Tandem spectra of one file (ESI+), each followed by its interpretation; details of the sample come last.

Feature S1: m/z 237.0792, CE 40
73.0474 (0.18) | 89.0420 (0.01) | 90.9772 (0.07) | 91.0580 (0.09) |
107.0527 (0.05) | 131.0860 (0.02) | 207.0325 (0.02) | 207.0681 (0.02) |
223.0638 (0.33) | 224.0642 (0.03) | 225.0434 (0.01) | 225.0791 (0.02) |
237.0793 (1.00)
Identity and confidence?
Reads as siloxane background ion. tR 11.2 min.

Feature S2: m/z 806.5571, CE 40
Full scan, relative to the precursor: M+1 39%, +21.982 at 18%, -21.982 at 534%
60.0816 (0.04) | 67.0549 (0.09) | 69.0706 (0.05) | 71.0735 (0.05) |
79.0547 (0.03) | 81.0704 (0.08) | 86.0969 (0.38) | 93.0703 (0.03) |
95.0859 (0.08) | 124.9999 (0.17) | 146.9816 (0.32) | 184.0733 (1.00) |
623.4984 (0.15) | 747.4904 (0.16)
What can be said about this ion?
By mass alone: 95.0859 C7H11+, 86.0969 C5H12N+, 81.0704 C6H9+, 67.0549 C5H7+. No formula scored well. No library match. tR 11.2 min.

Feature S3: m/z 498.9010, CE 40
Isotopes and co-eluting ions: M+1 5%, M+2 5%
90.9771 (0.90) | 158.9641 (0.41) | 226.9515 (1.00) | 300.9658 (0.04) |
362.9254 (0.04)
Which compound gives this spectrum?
Reads as salt cluster ion (C7H3O10F6Na6+). tR 11.2 min.

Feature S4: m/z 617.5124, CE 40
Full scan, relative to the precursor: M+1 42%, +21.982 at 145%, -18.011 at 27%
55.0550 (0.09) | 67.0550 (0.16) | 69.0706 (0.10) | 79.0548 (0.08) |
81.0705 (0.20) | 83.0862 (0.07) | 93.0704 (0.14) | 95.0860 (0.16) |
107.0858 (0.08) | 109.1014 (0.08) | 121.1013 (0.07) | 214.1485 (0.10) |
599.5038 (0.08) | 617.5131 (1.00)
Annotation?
Ion formula probably C39H69O5+. tR 11.2 min.
Assigned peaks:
55.0550 C4H7+
67.0550 C5H7+
69.0706 C5H9+
79.0548 C6H7+
81.0705 C6H9+
83.0862 C6H11+
93.0704 C7H9+
95.0860 C7H11+
107.0858 C8H11+
109.1014 C8H13+
121.1013 C9H13+
599.5038 C39H67O4+ loss of H2O
617.5131 C39H69O5+ precursor

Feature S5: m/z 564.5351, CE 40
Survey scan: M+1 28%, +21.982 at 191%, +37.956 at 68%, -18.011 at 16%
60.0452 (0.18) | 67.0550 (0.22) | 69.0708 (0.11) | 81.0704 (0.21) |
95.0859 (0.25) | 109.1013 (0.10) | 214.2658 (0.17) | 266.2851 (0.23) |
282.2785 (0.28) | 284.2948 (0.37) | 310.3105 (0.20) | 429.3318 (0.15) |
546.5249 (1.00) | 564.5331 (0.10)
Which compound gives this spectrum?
Tentatively the lipid Cer 36:2;O2 (C36H69NO3, [M+H]+). tR 11.1 min.
Assigned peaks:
60.0452 C2H6NO+
67.0550 C5H7+
69.0708 C5H9+
81.0704 C6H9+
95.0859 C7H11+
109.1013 C8H13+
266.2851 C18H36N+
284.2948 C18H38NO+
310.3105 C20H40NO+
546.5249 C36H68NO2+ loss of H2O
564.5331 C36H70NO3+ precursor

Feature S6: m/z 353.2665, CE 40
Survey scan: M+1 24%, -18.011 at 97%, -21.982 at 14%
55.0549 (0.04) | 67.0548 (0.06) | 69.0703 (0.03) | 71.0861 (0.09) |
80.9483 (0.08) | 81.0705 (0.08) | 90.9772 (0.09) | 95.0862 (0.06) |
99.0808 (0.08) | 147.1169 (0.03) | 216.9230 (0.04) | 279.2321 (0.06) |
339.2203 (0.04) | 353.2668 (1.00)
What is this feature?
Ion formula probably C19H38NaO4+. A better scan would help confirm this. tR 11.2 min.
Assigned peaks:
55.0549 C4H7+
67.0548 C5H7+
69.0703 C5H9+
71.0861 C5H11+
81.0705 C6H9+
95.0862 C7H11+
99.0808 C6H11O+
147.1169 C11H15+
279.2321 C18H31O2+ loss of CH7NaO2
353.2668 C19H38NaO4+ precursor

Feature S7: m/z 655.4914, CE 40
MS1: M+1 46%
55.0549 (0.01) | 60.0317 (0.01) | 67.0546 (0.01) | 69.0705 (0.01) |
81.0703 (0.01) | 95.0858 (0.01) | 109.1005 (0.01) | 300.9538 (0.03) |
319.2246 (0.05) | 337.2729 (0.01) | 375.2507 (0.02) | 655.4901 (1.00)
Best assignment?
Likely formula C39H68O6 ([M+Na]+, ion C39H68NaO6+). tR 11.2 min.
Assigned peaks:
55.0549 C4H7+
67.0546 C5H7+
69.0705 C5H9+
81.0703 C6H9+
95.0858 C7H11+
109.1005 C8H13+
319.2246 C18H32NaO3+
337.2729 C19H38NaO3+
375.2507 C21H36NaO4+
655.4901 C39H68NaO6+ precursor

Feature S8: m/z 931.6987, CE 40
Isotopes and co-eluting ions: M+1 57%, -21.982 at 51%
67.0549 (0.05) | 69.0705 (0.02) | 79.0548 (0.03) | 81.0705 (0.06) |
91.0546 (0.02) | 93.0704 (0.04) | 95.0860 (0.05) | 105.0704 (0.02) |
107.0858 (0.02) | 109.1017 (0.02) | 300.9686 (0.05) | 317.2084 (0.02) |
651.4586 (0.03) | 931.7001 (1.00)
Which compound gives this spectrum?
Ion formula probably C57H96NaO8+. tR 11.2 min.
Assigned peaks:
67.0549 C5H7+
69.0705 C5H9+
79.0548 C6H7+
81.0705 C6H9+
91.0546 C7H7+
93.0704 C7H9+
95.0860 C7H11+
105.0704 C8H9+
107.0858 C8H11+
109.1017 C8H13+
317.2084 C18H30NaO3+
651.4586 C39H64NaO6+
931.7001 C57H96NaO8+ precursor

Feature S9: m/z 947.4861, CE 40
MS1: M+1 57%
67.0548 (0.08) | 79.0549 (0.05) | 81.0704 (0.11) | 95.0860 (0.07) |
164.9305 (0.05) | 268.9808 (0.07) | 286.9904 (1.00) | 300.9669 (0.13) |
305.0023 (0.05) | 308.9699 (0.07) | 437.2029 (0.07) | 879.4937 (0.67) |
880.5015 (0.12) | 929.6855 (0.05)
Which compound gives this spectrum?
By mass alone: 95.0860 C7H11+, 81.0704 C6H9+, 67.0548 C5H7+. No formula scored well. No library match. tR 11.2 min.

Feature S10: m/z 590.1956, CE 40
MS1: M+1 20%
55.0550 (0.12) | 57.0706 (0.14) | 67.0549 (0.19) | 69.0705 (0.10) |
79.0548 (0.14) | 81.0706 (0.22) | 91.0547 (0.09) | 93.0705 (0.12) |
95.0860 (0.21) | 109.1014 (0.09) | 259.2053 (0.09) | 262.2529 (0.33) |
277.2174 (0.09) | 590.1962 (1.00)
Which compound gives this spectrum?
By mass alone: 109.1014 C8H13+, 95.0860 C7H11+, 93.0705 C7H9+, 91.0547 C7H7+, 81.0706 C6H9+, 79.0548 C6H7+, 69.0705 C5H9+, 67.0549 C5H7+, 57.0706 C4H9+, 55.0550 C4H7+. Possible markers: 91.0547 (benzyl or tropylium). Tentative formulas, best first: C20H37N3O15P+ 0.48. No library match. tR 11.2 min.

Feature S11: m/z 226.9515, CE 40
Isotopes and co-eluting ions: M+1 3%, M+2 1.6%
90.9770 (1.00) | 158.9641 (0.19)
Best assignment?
Reads as salt cluster ion (C3HO4F3Na3+). tR 11.1 min.

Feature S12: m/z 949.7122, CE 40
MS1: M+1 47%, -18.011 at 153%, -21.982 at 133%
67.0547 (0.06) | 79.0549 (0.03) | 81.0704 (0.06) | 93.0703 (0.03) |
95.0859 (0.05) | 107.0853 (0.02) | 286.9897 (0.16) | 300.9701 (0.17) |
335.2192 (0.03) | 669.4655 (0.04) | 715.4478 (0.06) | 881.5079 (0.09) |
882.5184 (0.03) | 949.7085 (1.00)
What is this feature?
Ion formula probably C57H98NaO9+. tR 11.2 min.

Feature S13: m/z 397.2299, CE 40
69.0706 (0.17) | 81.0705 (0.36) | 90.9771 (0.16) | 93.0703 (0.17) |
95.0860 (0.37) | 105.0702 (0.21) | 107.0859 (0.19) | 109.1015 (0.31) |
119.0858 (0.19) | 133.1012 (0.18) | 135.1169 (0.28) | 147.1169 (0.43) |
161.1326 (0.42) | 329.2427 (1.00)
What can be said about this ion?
By mass alone: 161.1326 C12H17+, 147.1169 C11H15+, 135.1169 C10H15+, 133.1012 C10H13+, 119.0858 C9H11+, 109.1015 C8H13+, 107.0859 C8H11+, 105.0702 C8H9+, 95.0860 C7H11+, 93.0703 C7H9+, 81.0705 C6H9+, 69.0706 C5H9+. No formula scored well. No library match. The spectrum may be mixed. tR 11.2 min.

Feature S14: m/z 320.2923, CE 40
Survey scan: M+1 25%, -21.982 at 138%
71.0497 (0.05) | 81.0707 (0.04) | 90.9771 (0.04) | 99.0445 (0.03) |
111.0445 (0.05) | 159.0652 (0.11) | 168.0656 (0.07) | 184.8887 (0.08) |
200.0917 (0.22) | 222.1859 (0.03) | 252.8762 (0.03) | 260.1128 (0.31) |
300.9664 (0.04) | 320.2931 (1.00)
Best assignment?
Ion formula C19H39NNaO+; adduct and structure open. Another ion of the same compound would help confirm this. tR 11.2 min.

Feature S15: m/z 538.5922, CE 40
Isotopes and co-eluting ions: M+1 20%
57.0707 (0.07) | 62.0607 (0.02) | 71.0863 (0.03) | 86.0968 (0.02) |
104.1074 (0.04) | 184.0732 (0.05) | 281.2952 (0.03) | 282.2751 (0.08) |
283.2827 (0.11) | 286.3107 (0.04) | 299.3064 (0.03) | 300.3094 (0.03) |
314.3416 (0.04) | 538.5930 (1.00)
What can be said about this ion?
By mass alone: 104.1074 C5H14NO+, 86.0968 C5H12N+, 71.0863 C5H11+, 62.0607 C2H8NO+, 57.0707 C4H9+. Possible markers: 104.1074 (choline). No formula scored well. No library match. tR 11.2 min.

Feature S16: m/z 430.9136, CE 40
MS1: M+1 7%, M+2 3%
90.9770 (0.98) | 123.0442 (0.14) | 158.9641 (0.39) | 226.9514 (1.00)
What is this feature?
Reads as inorganic or metal-containing ion. tR 11.2 min.

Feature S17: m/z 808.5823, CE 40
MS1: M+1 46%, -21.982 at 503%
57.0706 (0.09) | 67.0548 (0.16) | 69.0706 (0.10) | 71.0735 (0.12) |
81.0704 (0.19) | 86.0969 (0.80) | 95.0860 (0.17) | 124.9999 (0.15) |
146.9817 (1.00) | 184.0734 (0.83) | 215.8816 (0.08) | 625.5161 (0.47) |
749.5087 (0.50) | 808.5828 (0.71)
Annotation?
Likely formula C44H84NO8P ([M+Na]+, ion C44H84NNaO8P+). tR 11.1 min.
Assigned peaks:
57.0706 C4H9+
67.0548 C5H7+
69.0706 C5H9+
81.0704 C6H9+
86.0969 C5H12N+
95.0860 C7H11+
146.9817 C2H5NaO4P+
749.5087 C41H75NaO8P+ loss of C3H9N
808.5828 C44H84NNaO8P+ precursor

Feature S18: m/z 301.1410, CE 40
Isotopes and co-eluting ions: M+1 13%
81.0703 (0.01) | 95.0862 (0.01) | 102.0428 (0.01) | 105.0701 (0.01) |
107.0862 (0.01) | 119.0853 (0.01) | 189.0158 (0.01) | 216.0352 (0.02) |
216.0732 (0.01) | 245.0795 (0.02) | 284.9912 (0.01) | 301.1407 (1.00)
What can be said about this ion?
Ion formula probably C16H22NaO4+. tR 11.2 min.
Assigned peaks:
81.0703 C6H9+
95.0862 C7H11+
105.0701 C8H9+ loss of C8H13NaO4
107.0862 C8H11+ loss of C8H11NaO4
119.0853 C9H11+ loss of C7H11NaO4
189.0158 C8H6NaO4+ loss of C8H16
245.0795 C12H14NaO4+ loss of C4H8
301.1407 C16H22NaO4+ precursor
Possible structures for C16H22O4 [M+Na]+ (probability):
CC(C)=CCc1c(O)cc(O)c(C(=O)CC(C)C)c1O 0.14
CCC(C)C(=O)c1c(O)cc(O)c(CC=C(C)C)c1O 0.05
CCCCC(=O)c1c(O)cc(O)c(CC=C(C)C)c1O 0.04
none of these 0.77

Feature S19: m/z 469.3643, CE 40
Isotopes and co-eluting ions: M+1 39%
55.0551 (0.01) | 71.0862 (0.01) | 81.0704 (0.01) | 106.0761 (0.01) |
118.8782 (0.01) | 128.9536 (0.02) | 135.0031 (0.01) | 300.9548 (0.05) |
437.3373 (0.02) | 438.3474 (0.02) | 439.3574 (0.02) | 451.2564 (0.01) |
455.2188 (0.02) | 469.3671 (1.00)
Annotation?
By mass alone: 81.0704 C6H9+, 71.0862 C5H11+, 55.0551 C4H7+. No formula scored well. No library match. tR 11.2 min.

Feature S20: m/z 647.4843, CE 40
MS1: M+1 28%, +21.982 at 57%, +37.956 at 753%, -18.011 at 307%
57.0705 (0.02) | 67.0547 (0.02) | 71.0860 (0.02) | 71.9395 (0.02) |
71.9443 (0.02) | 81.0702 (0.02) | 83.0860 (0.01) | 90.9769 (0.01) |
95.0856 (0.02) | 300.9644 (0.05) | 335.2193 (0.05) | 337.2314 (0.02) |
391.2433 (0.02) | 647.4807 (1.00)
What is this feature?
By mass alone: 95.0856 C7H11+, 83.0860 C6H11+, 81.0702 C6H9+, 71.0860 C5H11+, 67.0547 C5H7+, 57.0705 C4H9+. No formula scored well. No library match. tR 11.2 min.

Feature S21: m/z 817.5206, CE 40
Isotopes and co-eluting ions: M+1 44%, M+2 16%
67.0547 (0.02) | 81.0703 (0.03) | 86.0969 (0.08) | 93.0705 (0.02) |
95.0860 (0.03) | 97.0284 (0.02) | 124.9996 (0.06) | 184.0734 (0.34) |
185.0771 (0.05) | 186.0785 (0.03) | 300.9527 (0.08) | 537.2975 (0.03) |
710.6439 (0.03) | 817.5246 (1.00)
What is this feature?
By mass alone: 95.0860 C7H11+, 93.0705 C7H9+, 86.0969 C5H12N+, 81.0703 C6H9+, 67.0547 C5H7+. No formula scored well. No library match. tR 11.2 min.

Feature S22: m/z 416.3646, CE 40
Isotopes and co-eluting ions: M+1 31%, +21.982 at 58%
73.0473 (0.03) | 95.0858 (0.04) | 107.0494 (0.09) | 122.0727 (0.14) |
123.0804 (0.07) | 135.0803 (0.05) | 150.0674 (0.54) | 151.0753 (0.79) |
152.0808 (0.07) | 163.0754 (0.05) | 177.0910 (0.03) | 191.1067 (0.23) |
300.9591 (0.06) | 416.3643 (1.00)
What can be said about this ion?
By mass alone: 107.0494 C7H7O+, 95.0858 C7H11+. Tentative formulas, best first: C24H51NO2P+ 0.09. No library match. tR 11.2 min.

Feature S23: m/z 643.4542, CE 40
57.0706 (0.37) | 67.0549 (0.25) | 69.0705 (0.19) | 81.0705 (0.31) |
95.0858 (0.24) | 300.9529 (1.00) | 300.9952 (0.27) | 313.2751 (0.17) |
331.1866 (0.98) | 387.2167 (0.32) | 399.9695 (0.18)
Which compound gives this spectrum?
By mass alone: 95.0858 C7H11+, 81.0705 C6H9+, 69.0705 C5H9+, 67.0549 C5H7+, 57.0706 C4H9+. No formula scored well. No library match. The spectrum may be mixed. tR 11.2 min.

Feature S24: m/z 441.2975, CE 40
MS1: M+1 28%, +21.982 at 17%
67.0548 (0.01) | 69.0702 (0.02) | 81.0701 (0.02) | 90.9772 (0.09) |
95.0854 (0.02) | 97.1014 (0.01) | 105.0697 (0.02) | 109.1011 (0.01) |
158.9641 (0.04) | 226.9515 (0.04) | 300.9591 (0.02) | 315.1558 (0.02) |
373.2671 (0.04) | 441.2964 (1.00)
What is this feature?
By mass alone: 109.1011 C8H13+, 105.0697 C8H9+, 97.1014 C7H13+, 95.0854 C7H11+, 81.0701 C6H9+, 69.0702 C5H9+, 67.0548 C5H7+. No formula scored well. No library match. tR 11.2 min.

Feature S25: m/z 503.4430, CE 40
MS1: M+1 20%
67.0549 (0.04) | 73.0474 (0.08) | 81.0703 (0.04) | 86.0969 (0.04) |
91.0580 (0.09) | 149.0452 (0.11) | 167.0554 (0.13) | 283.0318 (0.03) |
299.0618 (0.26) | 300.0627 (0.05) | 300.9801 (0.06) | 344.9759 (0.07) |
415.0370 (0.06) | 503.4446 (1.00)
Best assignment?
Reads as siloxane background ion. tR 11.2 min.

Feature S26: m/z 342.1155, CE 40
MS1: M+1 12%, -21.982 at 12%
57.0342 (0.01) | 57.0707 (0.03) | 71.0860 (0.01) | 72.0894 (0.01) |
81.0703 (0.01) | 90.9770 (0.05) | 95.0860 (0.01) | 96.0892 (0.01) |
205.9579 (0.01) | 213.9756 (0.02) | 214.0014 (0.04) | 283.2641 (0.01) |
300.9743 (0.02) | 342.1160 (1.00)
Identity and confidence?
By mass alone: 95.0860 C7H11+, 81.0703 C6H9+, 71.0860 C5H11+, 57.0707 C4H9+, 57.0342 C3H5O+. No formula scored well. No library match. tR 11.2 min.

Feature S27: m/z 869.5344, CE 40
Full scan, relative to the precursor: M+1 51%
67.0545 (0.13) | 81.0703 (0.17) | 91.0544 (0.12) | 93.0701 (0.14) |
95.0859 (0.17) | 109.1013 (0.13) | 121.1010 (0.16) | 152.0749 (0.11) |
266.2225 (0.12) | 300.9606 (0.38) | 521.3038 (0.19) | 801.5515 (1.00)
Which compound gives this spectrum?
By mass alone: 121.1010 C9H13+, 109.1013 C8H13+, 95.0859 C7H11+, 93.0701 C7H9+, 91.0544 C7H7+, 81.0703 C6H9+, 67.0545 C5H7+. No formula scored well. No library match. tR 11.2 min.

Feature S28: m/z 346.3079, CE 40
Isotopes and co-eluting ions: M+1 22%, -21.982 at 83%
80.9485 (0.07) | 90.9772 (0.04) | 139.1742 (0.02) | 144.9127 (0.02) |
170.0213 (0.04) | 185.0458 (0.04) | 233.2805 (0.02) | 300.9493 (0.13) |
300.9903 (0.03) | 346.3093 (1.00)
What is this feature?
Ion formula C21H41NNaO+; adduct and structure open. Another ion of the same compound would help confirm this. tR 11.2 min.

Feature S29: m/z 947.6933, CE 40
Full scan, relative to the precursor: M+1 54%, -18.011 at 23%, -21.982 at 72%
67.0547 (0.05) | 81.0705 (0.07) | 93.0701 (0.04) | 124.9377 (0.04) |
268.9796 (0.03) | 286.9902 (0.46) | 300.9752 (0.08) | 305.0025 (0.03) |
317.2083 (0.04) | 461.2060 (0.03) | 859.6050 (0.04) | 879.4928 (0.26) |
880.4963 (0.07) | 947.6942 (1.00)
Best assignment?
By mass alone: 93.0701 C7H9+, 81.0705 C6H9+, 67.0547 C5H7+. No formula scored well. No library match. tR 11.1 min.

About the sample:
Organism or sample type: Triticum aestivum
MS platform: Thermo Q Exactive HF-X Orbitrap
Sample: strain: Zhengmai 7698; extract: 80% methanol; material: grain; method: positive polarity, C18; sample source: wheat grains; cultivar: ZM7698
Study: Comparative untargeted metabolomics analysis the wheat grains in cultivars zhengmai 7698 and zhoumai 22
